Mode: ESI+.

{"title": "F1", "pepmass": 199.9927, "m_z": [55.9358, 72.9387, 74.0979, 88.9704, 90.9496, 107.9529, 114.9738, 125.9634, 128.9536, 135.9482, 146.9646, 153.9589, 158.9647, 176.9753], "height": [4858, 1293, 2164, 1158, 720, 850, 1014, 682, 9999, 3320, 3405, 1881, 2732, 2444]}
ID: Likely inorganic or metal-containing ion. Estimated probability 0.80. Elutes at 4.0 min.

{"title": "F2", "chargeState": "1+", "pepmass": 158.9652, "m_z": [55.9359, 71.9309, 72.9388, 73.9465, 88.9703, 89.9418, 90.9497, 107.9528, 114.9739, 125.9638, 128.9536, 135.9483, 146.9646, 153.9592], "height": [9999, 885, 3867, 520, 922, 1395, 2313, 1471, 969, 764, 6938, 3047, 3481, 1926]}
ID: Likely inorganic or metal-containing ion. Estimated probability 0.80. Elutes at 3.5 min.

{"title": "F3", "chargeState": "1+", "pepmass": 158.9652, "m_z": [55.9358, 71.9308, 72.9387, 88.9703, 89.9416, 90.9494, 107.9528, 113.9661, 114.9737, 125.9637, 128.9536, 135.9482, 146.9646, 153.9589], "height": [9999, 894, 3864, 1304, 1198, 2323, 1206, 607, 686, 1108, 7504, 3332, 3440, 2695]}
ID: Likely inorganic or metal-containing ion. Estimated probability 0.80. Elutes at 4.0 min.

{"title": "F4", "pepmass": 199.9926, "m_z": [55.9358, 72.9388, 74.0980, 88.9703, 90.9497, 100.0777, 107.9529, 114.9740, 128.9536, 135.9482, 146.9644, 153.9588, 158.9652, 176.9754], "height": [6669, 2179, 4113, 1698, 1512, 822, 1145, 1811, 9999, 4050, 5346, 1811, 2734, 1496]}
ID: Likely inorganic or metal-containing ion. Estimated probability 0.80. Elutes at 3.7 min.

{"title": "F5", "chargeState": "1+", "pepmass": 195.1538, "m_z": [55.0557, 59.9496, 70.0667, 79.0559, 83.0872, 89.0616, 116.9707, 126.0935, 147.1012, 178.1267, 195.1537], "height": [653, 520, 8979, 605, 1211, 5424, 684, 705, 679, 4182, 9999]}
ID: Precursor loses NH3 to 178.1267. Elutes at 3.4 min.

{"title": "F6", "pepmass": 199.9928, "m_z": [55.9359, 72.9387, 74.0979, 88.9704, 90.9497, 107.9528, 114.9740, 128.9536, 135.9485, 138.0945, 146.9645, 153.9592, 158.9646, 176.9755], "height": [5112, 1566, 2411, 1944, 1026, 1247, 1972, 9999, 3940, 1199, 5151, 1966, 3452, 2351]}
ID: Likely inorganic or metal-containing ion. Estimated probability 0.80. Elutes at 3.6 min.

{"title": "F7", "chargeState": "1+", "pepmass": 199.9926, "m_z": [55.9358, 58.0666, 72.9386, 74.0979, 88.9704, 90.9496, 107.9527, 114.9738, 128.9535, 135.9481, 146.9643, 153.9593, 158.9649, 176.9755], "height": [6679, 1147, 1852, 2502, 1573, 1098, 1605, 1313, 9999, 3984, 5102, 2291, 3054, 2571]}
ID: Likely inorganic or metal-containing ion. Estimated probability 0.80. Elutes at 3.5 min.

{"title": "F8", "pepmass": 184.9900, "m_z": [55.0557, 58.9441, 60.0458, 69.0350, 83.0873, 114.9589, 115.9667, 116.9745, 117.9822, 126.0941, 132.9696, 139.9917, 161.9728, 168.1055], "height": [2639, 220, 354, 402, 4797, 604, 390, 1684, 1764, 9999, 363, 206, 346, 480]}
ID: Likely inorganic or metal-containing ion. Estimated probability 0.80. Elutes at 3.7 min.

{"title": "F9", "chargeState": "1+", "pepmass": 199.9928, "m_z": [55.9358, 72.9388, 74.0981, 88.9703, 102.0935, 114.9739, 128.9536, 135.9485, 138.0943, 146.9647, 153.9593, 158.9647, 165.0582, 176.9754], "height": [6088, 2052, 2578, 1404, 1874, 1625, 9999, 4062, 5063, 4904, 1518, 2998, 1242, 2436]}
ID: Likely inorganic or metal-containing ion. Estimated probability 0.80. Elutes at 3.5 min.

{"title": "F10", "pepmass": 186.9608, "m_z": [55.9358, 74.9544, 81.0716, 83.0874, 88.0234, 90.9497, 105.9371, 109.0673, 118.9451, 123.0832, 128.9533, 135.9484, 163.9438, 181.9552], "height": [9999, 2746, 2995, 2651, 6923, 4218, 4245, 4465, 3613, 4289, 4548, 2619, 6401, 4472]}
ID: Likely inorganic or metal-containing ion. Estimated probability 0.80. Elutes at 3.6 min.

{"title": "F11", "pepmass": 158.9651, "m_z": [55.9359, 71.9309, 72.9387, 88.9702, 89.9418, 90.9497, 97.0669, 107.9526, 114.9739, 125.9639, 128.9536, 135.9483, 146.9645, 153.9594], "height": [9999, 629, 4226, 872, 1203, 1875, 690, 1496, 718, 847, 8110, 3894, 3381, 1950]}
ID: Likely inorganic or metal-containing ion. Estimated probability 0.80. Elutes at 4.0 min.

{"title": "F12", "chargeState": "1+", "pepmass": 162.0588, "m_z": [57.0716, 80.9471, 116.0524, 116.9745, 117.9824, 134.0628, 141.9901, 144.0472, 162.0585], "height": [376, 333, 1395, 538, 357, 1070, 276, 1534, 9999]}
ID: Likely formula C6H11NO2S ([M+H]+, ion C6H12NO2S+). Estimated probability 0.80. Elutes at 3.5 min.
Candidates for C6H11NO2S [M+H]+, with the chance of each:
  O=C1SCCC1NCCO (in silico) (0.22)
  something else (0.78)
Annotated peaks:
  116.0524 = C5H10NS+ (loss of CH2O2)
  134.0628 = C5H12NOS+ (loss of CO)
  144.0472 = C6H10NOS+ (loss of H2O)
  162.0585 = C6H12NO2S+ precursor

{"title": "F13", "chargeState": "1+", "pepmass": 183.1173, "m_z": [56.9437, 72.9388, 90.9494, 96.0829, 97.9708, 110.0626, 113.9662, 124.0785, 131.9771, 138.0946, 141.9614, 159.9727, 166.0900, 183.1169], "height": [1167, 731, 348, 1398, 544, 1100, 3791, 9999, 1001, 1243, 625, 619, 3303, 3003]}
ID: Precursor loses NH3 to 166.0900, CH3NO to 138.0946. Elutes at 3.5 min.

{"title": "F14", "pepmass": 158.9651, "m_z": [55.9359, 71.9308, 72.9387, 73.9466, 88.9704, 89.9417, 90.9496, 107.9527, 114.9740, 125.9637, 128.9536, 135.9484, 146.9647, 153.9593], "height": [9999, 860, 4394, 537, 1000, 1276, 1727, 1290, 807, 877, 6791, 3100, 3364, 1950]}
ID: Likely inorganic or metal-containing ion. Estimated probability 0.80. Elutes at 3.8 min.

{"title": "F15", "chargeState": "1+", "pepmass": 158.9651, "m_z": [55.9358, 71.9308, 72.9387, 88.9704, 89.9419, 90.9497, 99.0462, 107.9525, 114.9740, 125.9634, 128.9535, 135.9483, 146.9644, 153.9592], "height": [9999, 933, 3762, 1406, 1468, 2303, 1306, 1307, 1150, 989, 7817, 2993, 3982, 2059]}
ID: Likely inorganic or metal-containing ion. Estimated probability 0.80. Elutes at 3.4 min.

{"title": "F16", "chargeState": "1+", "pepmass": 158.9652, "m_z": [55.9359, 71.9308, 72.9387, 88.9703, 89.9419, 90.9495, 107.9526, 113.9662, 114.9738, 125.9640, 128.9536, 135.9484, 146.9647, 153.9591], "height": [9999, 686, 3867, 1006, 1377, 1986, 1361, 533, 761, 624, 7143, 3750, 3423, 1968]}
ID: Likely inorganic or metal-containing ion. Estimated probability 0.80. Elutes at 3.6 min.

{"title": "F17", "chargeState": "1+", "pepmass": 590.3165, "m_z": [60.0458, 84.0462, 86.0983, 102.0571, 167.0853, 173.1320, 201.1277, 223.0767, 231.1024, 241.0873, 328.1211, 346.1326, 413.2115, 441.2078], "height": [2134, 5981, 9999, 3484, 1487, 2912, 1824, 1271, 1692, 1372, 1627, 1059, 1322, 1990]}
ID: By mass alone: 173.1320 C13H17+. Elutes at 4.1 min.

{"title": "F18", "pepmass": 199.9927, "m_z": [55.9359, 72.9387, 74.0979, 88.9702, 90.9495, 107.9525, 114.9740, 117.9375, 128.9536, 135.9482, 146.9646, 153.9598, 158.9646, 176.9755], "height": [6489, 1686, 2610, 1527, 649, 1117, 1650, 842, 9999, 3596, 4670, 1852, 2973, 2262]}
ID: Likely inorganic or metal-containing ion. Estimated probability 0.80. Elutes at 3.8 min.

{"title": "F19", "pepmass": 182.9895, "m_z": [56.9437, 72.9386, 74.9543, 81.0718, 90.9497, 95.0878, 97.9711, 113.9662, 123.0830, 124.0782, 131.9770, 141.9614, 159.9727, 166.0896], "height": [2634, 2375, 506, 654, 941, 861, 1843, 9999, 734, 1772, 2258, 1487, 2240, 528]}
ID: Likely inorganic or metal-containing ion. Estimated probability 0.80. Elutes at 3.5 min.

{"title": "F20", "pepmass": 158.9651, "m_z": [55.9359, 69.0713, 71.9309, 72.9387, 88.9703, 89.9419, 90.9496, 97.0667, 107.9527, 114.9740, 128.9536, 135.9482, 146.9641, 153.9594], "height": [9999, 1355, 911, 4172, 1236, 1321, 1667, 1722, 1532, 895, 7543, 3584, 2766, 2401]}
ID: Likely inorganic or metal-containing ion. Estimated probability 0.80. Elutes at 3.9 min.

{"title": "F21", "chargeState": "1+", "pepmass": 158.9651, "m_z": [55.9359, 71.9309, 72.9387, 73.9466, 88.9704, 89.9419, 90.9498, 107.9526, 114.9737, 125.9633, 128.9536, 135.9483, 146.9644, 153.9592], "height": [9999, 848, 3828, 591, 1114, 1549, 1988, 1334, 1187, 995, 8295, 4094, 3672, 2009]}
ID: Likely inorganic or metal-containing ion. Estimated probability 0.80. Elutes at 3.5 min.

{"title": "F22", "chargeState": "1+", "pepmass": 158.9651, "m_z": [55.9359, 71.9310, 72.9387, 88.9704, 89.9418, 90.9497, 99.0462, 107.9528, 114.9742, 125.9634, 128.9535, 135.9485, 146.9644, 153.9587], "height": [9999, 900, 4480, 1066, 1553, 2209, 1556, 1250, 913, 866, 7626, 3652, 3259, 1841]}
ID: Likely inorganic or metal-containing ion. Estimated probability 0.80. Elutes at 3.3 min.

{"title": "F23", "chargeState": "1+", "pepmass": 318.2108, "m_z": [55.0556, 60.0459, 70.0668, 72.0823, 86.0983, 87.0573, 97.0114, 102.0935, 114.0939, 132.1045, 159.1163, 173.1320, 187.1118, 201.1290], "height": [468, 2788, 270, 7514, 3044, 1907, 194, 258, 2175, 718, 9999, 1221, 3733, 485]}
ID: Not annotated. Elutes at 3.8 min.

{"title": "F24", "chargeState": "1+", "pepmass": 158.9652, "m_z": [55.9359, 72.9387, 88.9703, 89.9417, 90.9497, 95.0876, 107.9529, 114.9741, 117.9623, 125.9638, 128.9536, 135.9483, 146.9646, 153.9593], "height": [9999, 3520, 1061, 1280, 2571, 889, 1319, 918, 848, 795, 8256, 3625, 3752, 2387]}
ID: Likely inorganic or metal-containing ion. Estimated probability 0.80. Elutes at 3.7 min.

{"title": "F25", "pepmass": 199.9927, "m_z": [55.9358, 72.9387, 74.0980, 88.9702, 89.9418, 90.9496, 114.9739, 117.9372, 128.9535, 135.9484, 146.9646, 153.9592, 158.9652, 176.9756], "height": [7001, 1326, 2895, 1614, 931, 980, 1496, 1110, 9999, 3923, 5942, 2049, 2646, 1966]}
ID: Likely inorganic or metal-containing ion. Estimated probability 0.80. Elutes at 3.9 min.

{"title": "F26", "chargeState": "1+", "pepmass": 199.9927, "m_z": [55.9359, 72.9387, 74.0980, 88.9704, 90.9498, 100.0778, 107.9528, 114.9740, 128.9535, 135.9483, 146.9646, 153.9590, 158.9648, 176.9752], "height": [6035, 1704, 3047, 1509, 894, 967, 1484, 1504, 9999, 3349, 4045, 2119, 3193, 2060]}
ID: Likely inorganic or metal-containing ion. Estimated probability 0.80. Elutes at 3.3 min.

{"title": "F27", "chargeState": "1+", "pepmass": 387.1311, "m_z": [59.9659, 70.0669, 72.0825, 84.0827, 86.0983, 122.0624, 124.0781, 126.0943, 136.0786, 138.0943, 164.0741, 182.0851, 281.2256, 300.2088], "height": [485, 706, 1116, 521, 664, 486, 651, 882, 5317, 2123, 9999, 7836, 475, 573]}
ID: Tentative composition C18H24KN2O5+. Another ion of the same compound would help confirm this. Much of the strong signal is not assigned to this ion. Elutes at 3.9 min.

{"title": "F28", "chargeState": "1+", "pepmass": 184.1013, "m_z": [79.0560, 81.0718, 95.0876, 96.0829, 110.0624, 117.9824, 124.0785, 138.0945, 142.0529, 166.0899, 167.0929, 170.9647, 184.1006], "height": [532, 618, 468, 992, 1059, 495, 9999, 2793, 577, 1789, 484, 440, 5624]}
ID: Precursor loses H2O to 166.0899, CH2O2 to 138.0945. Elutes at 4.1 min.

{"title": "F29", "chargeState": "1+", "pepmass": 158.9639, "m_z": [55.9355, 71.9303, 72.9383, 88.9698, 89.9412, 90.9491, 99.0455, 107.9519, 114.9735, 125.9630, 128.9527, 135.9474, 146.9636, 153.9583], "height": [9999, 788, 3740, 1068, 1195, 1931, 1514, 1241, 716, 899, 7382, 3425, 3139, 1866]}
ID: Likely inorganic or metal-containing ion. Estimated probability 0.80. Elutes at 3.3 min.

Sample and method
Sample origin: Mus musculus
Mass spectrometer: Q Exactive
Study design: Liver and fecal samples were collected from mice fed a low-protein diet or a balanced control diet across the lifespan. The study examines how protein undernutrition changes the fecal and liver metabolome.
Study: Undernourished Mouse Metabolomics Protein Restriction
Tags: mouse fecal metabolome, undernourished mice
